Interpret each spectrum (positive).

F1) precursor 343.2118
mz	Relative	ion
125.0963	1.00	C8H13O+
97.1013	0.67	C7H13+
107.0857	0.58	C8H11+
85.0650	0.53	C5H9O+
155.1068	0.52	C9H15O2+ (C9H16O4 lost)
203.1275	0.50	C10H19O4+ (C8H12O2 lost)
135.0807	0.37	C9H11O+
95.0856	0.34	C7H11+
240.2329	0.32
109.1014	0.27	C8H13+
Ion formula probably C18H31O6+. Confidence 0.61. tR 9.7 min.

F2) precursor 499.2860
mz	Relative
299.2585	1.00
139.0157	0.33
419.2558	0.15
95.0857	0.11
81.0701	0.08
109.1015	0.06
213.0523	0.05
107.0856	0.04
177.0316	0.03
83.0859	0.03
Low-mass fragments fit 109.1015 C8H13+, 95.0857 C7H11+, 81.0701 C6H9+. tR 9.7 min.

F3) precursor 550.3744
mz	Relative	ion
550.3751	1.00	C31H52NO7+ precursor
515.3602	0.11	C31H49NO5+•
81.0701	0.10	C6H9+
227.1271	0.10	C12H19O4+
95.0856	0.09	C7H11+
93.0700	0.09	C7H9+
245.1376	0.08
125.0962	0.08	C8H13O+
107.0858	0.08	C8H11+
91.0544	0.07	C7H7+
Ion formula probably C31H52NO7+. Confidence 0.67. tR 9.8 min.

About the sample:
Source given for the study: Ocean Environmental Samples
MS platform: Q Exactive
Run details: method: Q Exactive
Data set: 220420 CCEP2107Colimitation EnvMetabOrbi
